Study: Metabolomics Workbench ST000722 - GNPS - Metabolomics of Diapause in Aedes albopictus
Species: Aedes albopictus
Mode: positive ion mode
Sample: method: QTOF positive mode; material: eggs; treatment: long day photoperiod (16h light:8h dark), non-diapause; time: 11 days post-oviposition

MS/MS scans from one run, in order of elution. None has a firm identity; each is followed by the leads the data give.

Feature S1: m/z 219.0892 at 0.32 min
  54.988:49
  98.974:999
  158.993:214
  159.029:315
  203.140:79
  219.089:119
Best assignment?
Reads as metal adduct ion.

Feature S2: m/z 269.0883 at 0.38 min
  104.993:84
  112.895:210
  119.036:25
  137.045:999 C5H5N4O+
  186.995:110
  251.161:23
  269.089:298 C10H13N4O5+ (precursor)
What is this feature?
Tentatively Inosine, O=c1nc[nH]c2c1ncn2C1OC(CO)C(O)C1O (C10H12N4O5, [M+H]+). Class: Purine nucleosides.
Chance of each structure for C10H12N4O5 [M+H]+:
Inosine, O=c1nc[nH]c2c1ncn2C1OC(CO)C(O)C1O: 59%
Allopurinol riboside, OCC1OC(n2ncc3c(O)ncnc32)C(O)C1O: 8%
none of these: 33%

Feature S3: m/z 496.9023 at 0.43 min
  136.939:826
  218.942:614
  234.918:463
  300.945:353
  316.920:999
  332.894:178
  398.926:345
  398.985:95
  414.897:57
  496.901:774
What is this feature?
Reads as inorganic or metal-containing ion.

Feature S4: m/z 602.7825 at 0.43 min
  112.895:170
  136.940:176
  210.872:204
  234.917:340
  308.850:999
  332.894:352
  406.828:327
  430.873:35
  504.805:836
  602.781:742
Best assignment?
Reads as inorganic or metal-containing ion.

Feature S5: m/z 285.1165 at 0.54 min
  83.059:25
  84.047:40
  95.062:38
  110.072:361 C5H8N3+
  130.048:25
  156.076:999 C6H10N3O2+
  267.109:109 C11H15N4O4+
  285.117:444 C11H17N4O5+ (precursor)
What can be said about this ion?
C11H17N4O5+; most likely C11H16N4O5 as [M+H]+. No structure assigned.
Chance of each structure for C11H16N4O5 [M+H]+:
gamma-Glu-His, NC(CCC(=O)NC(Cc1cnc[nH]1)C(=O)O)C(=O)O: 12%
NC(CCC(=O)NC(Cc1ncc[nH]1)C(=O)O)C(=O)O (in silico): 3%
none of these: 85%

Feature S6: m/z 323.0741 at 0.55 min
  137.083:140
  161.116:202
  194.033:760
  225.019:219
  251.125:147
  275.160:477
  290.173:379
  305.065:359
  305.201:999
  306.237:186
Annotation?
Best ion formula, uncertain: C11H16KN4O5+. This ion alone may not settle the call.

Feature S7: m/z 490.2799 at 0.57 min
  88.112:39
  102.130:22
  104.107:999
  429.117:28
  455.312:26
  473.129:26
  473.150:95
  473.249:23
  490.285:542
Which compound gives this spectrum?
Fragments with one fitting formula: 104.107 C5H14NO+. Commonly read as 104.107 (choline), though other structures fit. Candidate ion formulas, none certain: C27H40NO7+ 0.29.

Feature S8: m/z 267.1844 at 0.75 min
  118.064:27
  132.080:104 C9H10N+
  144.080:50 C10H10N+
  145.088:31
  158.096:37
  159.103:39
  174.127:999 C12H16N+
  267.186:114 C18H23N2+ (precursor)
Annotation?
C18H23N2+; most likely C18H22N2 as [M+H]+. No structure assigned.
Chance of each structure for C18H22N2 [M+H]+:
1-benzyl-N-phenylpiperidin-4-amine, c1ccc(CN2CCC(Nc3ccccc3)CC2)cc1: 22%
3,4,4-trimethyl-N-phenyl-2,3-dihydro-1H-quinolin-2-amine, CC1C(Nc2ccccc2)Nc2ccccc2C1(C)C: 5%
1-(4-aminophenyl)-1,3,3-trimethyl-2H-inden-5-amine, CC1(C)CC(C)(c2ccc(N)cc2)c2ccc(N)cc21: 4%
none of these: 69%

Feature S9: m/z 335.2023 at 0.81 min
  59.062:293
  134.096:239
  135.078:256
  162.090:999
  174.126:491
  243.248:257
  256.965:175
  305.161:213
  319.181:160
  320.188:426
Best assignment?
Fragments with one fitting formula: 134.096 C9H12N+.

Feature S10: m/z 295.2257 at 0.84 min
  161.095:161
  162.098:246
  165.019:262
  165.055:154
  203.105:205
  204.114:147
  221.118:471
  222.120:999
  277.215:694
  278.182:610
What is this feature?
The ion is C18H31O3+. A better scan would help confirm this. Some main peaks are unassigned, so the spectrum may be mixed.

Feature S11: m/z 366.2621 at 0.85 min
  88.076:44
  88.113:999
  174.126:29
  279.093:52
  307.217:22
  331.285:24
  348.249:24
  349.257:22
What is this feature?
Candidate ion formulas, none certain: C21H36NO4+ 0.86; C19H37NNaO4+ 0.13. If right, neutral C21H35NO4, [M+H]+. If C21H36NO4+: main product ions: 88.113 C5H14N+, 88.076 C4H10NO+.

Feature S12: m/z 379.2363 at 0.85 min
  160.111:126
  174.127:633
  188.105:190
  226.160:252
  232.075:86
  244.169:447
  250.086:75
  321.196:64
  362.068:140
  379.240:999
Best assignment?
Fragments with one fitting formula: 174.127 C12H16N+.

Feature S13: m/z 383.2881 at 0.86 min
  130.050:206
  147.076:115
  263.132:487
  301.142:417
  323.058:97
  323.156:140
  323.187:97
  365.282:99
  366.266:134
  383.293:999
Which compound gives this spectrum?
Fragments with one fitting formula: 130.050 C5H8NO3+.

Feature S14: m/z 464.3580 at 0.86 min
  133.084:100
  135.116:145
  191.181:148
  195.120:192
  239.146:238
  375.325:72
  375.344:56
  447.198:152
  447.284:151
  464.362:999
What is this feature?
Fragments with one fitting formula: 135.116 C10H15+.

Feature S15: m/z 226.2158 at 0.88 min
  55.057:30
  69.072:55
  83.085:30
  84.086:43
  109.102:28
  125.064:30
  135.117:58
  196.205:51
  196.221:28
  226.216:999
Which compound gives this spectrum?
Precursor loses CH2O to 196.205. Fragments with one fitting formula: 109.102 C8H13+, 83.085 C6H11+.

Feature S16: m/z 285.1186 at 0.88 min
  83.065:43
  95.060:52 C5H7N2+
  110.070:390 C5H8N3+
  156.076:999 C6H10N3O2+
  178.093:43
  225.140:47
  225.180:42
  267.107:142 C11H15N4O4+
  267.166:76
  285.119:556 C11H17N4O5+ (precursor)
Which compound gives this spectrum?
C11H17N4O5+; most likely C11H16N4O5 as [M+H]+. No structure assigned.
Chance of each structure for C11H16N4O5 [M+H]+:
gamma-Glu-His, NC(CCC(=O)NC(Cc1cnc[nH]1)C(=O)O)C(=O)O: 12%
NC(CCC(=O)NC(Cc1ncc[nH]1)C(=O)O)C(=O)O (in silico): 3%
none of these: 85%

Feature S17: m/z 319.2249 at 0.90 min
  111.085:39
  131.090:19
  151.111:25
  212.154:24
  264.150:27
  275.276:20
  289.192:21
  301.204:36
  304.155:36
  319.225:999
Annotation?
No confident match or formula.

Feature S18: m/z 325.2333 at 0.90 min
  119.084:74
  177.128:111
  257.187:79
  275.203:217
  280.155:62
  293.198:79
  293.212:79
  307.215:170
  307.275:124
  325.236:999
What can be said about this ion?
Unknown.

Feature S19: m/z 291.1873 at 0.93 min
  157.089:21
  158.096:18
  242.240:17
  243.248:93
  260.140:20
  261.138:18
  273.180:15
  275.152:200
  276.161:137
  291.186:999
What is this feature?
Fragments with one fitting formula: 158.096 C11H12N+.

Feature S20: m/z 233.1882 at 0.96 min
  119.082:115
  133.101:127 C10H13+
  155.068:103
  162.102:105
  174.112:182
  191.142:642 C13H19O+
  215.150:135
  215.180:160 C16H23+
  216.122:95
  233.188:999 C16H25O+ (precursor)
Annotation?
Best ion formula, uncertain: C16H25O+. This spectrum alone may not be enough to confirm it.

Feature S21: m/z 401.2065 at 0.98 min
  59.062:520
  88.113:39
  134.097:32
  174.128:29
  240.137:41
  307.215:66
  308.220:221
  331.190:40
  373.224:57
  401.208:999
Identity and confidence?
Fragments with one fitting formula: 174.128 C12H16N+, 134.097 C9H12N+.

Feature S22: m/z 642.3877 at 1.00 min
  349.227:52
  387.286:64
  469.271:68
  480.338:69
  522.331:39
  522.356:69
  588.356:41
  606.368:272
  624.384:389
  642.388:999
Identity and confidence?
Precursor loses 2 H2O to 606.368, 3 H2O to 588.356.

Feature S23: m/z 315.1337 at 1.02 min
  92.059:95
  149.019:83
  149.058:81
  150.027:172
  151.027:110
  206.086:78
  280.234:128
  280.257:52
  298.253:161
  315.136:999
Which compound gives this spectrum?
Best ion formula, uncertain: C17H24KO3+. This ion alone may not settle the call.

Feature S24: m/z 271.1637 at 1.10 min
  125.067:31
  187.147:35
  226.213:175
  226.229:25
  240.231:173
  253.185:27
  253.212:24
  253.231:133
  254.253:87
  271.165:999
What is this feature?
Not annotated.

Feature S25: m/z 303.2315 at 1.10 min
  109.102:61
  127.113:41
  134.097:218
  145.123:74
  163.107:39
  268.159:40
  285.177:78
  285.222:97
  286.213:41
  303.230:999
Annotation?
The ion is C20H31O2+.

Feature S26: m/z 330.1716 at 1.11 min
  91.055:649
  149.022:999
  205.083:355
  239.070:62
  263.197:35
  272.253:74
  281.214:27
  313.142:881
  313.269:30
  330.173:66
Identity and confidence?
Candidate ion formulas, none certain: C19H24NO4+ 0.69. If right, neutral C19H20O4, [M+NH4]+. If C19H24NO4+: fragment formulas: 313.142 C19H21O4+, 149.022 C8H5O3+, 91.055 C7H7+.

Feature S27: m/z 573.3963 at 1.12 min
  134.095:21
  307.216:999 C21H27N2+
  387.283:30
  480.337:470 C33H42N3+
  512.178:28
  513.320:250
  556.418:21
  573.393:602 C39H49N4+ (precursor)
What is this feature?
Best ion formula, uncertain: C39H49N4+.

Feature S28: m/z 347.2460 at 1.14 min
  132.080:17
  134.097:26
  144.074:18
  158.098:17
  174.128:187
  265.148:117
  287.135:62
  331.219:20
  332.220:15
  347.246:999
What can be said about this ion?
Possibly a dimer of the ion at 174.128. Fragments with one fitting formula: 174.128 C12H16N+, 134.097 C9H12N+.

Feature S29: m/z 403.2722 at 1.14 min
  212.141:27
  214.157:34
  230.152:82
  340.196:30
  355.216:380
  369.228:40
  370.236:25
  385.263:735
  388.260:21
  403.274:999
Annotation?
Precursor loses H2O to 385.263. Candidate ion formulas, none certain: C25H36N2NaO+ 0.10.

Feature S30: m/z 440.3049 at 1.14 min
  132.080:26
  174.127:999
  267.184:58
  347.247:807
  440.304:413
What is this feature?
Candidate ion formulas, none certain: C30H38N3+ 0.15.

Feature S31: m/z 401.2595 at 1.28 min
  59.063:37
  199.134:34 C14H17N+•
  213.112:49
  214.158:63 C15H20N+
  228.138:134 C15H18NO+
  272.152:32
  371.211:193 C25H27N2O+
  384.285:55
  386.232:60 C26H30N2O+•
  401.260:999 C27H33N2O+ (precursor)
Best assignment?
C27H33N2O+; most likely C27H32N2O as [M+H]+. No structure assigned.

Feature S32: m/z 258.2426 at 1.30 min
  57.072:36
  72.044:32 C3H6NO+
  157.016:35
  174.130:29
  212.236:68 C14H30N+
  230.247:489 C14H32NO+
  240.234:156
  241.144:52
  241.215:115 C15H29O2+
  258.244:999 C15H32NO2+ (precursor)
Best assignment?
Best ion formula, uncertain: C15H32NO2+.

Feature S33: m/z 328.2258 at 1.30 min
  134.092:100
  169.099:120
  171.117:140 C13H15+
  175.109:89
  184.123:418 C14H16+•
  199.147:459 C15H19+
  217.157:514 C15H21O+
  293.239:115
  310.216:336 C21H28NO+
  328.229:999 C21H30NO2+ (precursor)
Annotation?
Best ion formula, uncertain: C21H30NO2+.

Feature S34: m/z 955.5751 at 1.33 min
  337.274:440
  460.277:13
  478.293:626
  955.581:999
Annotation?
Best ion formula, uncertain: C46H89N2O14P2+. A better scan would help confirm this.
